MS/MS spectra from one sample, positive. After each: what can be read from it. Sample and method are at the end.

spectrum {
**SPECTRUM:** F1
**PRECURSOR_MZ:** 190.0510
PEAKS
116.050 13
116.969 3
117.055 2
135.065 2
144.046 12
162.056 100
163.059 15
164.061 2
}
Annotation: Losses from the precursor: CH2O2 to 144.046. Low-mass fragments fit 116.050 C8H6N+. tR 63 s.

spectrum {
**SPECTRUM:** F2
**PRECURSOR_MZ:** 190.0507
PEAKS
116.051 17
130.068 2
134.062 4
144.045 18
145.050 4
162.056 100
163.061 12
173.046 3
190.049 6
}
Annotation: Best ion formula, uncertain: C10H8NO3+. This scan alone may not settle the call. Confidence 0.54. tR 65 s.
Assigned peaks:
  190.049 C10H8NO3+ precursor
  162.056 C9H8NO2+ (loss of CO)
  144.045 C9H6NO+ (loss of CH2O2)
  116.051 C8H6N+ (loss of C2H2O3)
Chance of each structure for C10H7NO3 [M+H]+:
  Kynurenic acid, O=C(O)c1cc(=O)c2ccccc2[nH]1, p=0.13
  8-hydroxy-2-quinolinecarboxylic acid, O=C(O)c1ccc2cccc(O)c2n1, p=0.03
  not listed, p=0.84

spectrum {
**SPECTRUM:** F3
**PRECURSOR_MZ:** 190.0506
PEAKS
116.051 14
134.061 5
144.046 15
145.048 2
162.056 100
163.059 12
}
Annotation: [M+H]+ of C10H7NO3, probably Kynurenic acid, O=C(O)c1cc(=O)c2ccccc2[nH]1. Likely class: Quinolines and derivatives. Confidence 0.80. tR 74 s.
Assigned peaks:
  162.056 C9H8NO2+ (loss of CO)
  144.046 C9H6NO+ (loss of CH2O2)
  134.061 C8H8NO+ (loss of C2O2)
  116.051 C8H6N+ (loss of C2H2O3)
Chance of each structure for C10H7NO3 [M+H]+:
  Kynurenic acid, O=C(O)c1cc(=O)c2ccccc2[nH]1, p=0.80
  8-hydroxy-2-quinolinecarboxylic acid, O=C(O)c1ccc2cccc(O)c2n1, p=0.05
  not listed, p=0.15

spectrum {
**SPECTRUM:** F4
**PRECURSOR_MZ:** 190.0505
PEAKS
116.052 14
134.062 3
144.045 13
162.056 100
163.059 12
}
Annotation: [M+H]+ of C10H7NO3, probably Kynurenic acid, O=C(O)c1cc(=O)c2ccccc2[nH]1. Likely class: Quinolines and derivatives. Confidence 0.80. tR 75 s.
Assigned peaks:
  162.056 C9H8NO2+ (loss of CO)
  144.045 C9H6NO+ (loss of CH2O2)
Chance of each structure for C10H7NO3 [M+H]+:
  Kynurenic acid, O=C(O)c1cc(=O)c2ccccc2[nH]1, p=0.80
  8-hydroxy-2-quinolinecarboxylic acid, O=C(O)c1ccc2cccc(O)c2n1, p=0.05
  not listed, p=0.15

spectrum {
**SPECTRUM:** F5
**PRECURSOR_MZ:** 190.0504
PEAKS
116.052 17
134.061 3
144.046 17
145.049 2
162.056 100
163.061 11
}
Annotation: Best ion formula, uncertain: C10H8NO3+. This scan alone may not settle the call. Confidence 0.53. tR 77 s.
Assigned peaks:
  162.056 C9H8NO2+ (loss of CO)
Chance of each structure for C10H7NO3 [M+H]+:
  Kynurenic acid, O=C(O)c1cc(=O)c2ccccc2[nH]1, p=0.13
  8-hydroxy-2-quinolinecarboxylic acid, O=C(O)c1ccc2cccc(O)c2n1, p=0.03
  not listed, p=0.84

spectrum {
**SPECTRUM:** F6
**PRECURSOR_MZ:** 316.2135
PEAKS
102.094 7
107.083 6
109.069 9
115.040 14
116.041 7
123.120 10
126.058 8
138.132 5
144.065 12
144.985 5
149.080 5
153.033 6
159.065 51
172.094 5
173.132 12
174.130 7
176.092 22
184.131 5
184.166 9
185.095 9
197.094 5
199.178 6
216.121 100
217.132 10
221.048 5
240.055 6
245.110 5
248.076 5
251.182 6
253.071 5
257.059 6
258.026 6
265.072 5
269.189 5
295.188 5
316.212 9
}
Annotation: Best ion formula, uncertain: C16H30NO5+. This scan alone may not settle the call. tR 93 s.

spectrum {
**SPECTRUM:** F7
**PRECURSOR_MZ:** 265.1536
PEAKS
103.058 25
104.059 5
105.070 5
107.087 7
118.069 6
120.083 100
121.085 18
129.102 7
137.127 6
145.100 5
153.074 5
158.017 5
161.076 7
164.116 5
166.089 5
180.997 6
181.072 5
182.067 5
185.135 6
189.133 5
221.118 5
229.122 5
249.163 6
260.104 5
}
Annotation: Ion C14H21N2O3+, likely [M+H]+ of C14H20N2O3; structure open. Some main peaks are unassigned, so the spectrum may be mixed. tR 96 s.

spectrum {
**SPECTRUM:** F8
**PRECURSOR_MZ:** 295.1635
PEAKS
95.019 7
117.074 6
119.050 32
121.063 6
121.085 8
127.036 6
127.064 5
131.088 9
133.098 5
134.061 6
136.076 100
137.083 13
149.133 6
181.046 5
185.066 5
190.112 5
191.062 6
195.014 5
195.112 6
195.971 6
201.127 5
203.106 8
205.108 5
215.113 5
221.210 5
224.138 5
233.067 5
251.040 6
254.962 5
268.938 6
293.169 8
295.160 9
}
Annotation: [M+H]+ of C15H22N2O4; a weak lead is H-Tyr-Leu-OH, CC(C)CC(NC(=O)C(N)Cc1ccc(O)cc1)C(=O)O or something close to it. Confidence 0.58. tR 116 s.
Assigned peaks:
  195.112 C10H15N2O2+
  149.133 C11H17+
  136.076 C8H10NO+
  134.061 C8H8NO+
  133.098 C5H13N2O2+
  119.050 C8H7O+

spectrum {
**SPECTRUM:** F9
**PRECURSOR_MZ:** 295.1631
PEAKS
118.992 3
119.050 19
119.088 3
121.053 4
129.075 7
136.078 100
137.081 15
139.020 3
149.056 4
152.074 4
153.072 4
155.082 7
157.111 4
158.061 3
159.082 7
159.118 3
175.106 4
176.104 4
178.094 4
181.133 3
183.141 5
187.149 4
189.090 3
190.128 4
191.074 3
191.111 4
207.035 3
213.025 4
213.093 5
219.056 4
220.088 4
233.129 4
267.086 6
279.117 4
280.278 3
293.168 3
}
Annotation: The ion is C15H23N2O4+. This scan alone may not settle the call. Some main peaks are unassigned, so the spectrum may be mixed. tR 118 s.

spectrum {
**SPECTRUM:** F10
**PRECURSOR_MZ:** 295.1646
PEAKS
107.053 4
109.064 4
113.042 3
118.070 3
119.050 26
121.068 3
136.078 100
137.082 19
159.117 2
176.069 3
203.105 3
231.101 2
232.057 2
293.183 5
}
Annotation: The ion is C15H23N2O4+. This scan alone may not settle the call. Some main peaks are unassigned, so the spectrum may be mixed. tR 125 s.

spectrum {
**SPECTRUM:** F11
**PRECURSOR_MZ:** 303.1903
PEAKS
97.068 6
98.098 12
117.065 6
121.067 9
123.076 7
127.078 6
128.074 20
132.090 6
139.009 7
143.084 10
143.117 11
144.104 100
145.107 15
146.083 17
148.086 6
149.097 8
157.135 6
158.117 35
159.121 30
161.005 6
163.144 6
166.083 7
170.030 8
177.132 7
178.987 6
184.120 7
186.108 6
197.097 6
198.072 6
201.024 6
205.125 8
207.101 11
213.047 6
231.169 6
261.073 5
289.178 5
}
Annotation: Best ion formula, uncertain: C14H27N2O5+. This scan alone may not settle the call. Some main peaks are unassigned, so the spectrum may be mixed. tR 135 s.

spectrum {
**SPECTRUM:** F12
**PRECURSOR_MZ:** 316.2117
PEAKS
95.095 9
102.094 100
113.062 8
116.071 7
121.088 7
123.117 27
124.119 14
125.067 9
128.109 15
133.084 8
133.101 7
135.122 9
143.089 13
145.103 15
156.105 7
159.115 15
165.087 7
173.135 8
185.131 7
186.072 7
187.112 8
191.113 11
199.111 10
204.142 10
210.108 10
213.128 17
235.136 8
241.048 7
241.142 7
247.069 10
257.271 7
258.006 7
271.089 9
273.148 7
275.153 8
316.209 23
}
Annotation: Best ion formula, uncertain: C16H30NO5+. This scan alone may not settle the call. Some main peaks are unassigned, so the spectrum may be mixed. tR 136 s.

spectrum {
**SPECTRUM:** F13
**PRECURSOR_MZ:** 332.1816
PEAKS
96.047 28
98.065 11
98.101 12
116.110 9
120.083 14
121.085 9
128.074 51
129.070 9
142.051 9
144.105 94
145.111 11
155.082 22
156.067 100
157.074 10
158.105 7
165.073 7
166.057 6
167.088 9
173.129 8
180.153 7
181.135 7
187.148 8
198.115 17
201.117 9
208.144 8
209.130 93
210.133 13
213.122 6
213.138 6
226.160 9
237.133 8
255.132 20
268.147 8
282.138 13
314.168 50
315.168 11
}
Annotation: Low-mass fragments fit 142.051 C6H8NO3+, 129.070 C10H9+. tR 137 s.

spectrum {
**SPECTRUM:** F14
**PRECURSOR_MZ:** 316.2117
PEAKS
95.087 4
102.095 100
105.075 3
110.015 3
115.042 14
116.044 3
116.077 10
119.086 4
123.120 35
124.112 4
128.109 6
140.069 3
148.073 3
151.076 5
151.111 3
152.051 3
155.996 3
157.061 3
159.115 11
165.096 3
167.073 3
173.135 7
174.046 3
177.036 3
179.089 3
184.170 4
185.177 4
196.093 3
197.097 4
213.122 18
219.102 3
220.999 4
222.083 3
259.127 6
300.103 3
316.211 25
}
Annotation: The ion is C16H30NO5+. This scan alone may not settle the call. Some main peaks are unassigned, so the spectrum may be mixed. tR 138 s.

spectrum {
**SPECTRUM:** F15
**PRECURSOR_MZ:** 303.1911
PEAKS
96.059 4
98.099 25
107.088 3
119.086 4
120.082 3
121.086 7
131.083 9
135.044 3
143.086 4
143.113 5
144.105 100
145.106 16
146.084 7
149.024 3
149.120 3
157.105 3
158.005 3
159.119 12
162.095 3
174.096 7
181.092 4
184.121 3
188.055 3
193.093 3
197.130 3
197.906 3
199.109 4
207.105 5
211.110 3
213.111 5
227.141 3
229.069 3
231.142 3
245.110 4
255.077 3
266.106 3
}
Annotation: Best ion formula, uncertain: C14H27N2O5+. This scan alone may not settle the call. Some main peaks are unassigned, so the spectrum may be mixed. tR 143 s.

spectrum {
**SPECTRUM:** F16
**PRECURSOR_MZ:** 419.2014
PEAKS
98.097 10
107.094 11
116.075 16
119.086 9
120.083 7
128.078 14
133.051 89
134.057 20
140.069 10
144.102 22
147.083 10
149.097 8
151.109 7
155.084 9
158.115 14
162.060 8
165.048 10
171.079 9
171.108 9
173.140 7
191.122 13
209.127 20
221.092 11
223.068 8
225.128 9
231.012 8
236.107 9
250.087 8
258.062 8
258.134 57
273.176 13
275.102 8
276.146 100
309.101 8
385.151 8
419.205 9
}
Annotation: Low-mass fragments fit 173.140 C7H17N4O+, 119.086 C9H11+, 98.097 C6H12N+. tR 148 s.

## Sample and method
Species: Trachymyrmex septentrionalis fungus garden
Instrument: maXis
Study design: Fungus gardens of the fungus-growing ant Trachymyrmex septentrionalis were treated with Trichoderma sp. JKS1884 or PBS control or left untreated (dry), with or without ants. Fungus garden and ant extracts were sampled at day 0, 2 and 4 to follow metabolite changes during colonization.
Time: day 4
Material: fungus garden
Extract: dichloromethane:methanol 2:1
Treatment: untreated (dry)
Project: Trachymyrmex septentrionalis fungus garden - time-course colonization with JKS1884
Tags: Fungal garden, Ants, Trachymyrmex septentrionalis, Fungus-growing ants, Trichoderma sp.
